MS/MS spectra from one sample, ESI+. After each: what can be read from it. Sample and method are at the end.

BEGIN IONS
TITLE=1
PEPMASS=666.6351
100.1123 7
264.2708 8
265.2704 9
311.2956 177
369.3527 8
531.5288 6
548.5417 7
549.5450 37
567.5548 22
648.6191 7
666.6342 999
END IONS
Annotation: Tentative formulas, best first: C42H84NO4+ (score 0.15, explains 41%). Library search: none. Eluted at 7.4 min.

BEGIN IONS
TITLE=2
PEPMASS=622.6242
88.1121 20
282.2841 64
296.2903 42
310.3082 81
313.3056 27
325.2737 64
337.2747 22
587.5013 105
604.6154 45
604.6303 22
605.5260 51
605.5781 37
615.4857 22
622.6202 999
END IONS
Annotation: Precursor loses H2O to 604.6154. By mass alone: 88.1121 C5H14N+. No confident formula. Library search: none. Eluted at 7.5 min.

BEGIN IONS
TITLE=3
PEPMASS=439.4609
59.0595 36
88.1132 999 C5H14N+
89.0561 34
89.1138 95
296.1721 122
338.2059 65
351.1961 44
352.2215 44
352.2333 78
352.3598 275 C23H46NO+ (C5H13N lost)
368.2982 91
422.3283 122
422.3591 240
439.4612 577 precursor
END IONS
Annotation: Tentative composition C28H59N2O+. This scan alone may not settle the call. Confidence 0.75. Eluted at 8.0 min.

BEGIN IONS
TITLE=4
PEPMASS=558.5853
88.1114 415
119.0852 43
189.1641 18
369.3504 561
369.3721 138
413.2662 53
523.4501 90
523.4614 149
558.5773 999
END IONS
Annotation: By mass alone: 119.0852 C9H11+, 88.1114 C5H14N+. No confident formula. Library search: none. Eluted at 8.1 min.

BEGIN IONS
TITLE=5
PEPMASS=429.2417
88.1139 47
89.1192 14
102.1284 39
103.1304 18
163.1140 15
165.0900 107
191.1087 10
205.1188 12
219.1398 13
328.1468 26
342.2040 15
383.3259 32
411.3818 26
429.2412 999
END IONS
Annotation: By mass alone: 102.1284 C6H16N+. No confident formula. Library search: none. Eluted at 8.2 min.

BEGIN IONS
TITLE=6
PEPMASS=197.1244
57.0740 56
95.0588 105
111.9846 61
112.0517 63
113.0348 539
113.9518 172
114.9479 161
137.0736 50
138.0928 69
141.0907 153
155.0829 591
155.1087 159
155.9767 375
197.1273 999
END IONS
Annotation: No confident formula. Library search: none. Eluted at 9.0 min.

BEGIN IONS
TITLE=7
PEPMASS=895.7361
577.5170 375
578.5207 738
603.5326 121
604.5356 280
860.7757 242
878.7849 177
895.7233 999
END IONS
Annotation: Tentative composition C55H100NaO7+. This ion alone may not settle the call. Eluted at 9.6 min.

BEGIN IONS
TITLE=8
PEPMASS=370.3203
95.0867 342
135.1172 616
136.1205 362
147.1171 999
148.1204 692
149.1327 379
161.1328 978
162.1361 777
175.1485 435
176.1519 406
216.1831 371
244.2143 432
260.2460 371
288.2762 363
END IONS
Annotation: By mass alone: 161.1328 C12H17+, 149.1327 C11H17+, 147.1171 C11H15+, 135.1172 C10H15+. No confident formula. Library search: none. Eluted at 11.0 min.

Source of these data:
Sample origin: Homo sapiens
Clinical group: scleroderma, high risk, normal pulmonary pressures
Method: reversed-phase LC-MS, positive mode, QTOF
Treatment: peak exercise
Material: plasma
Dataset: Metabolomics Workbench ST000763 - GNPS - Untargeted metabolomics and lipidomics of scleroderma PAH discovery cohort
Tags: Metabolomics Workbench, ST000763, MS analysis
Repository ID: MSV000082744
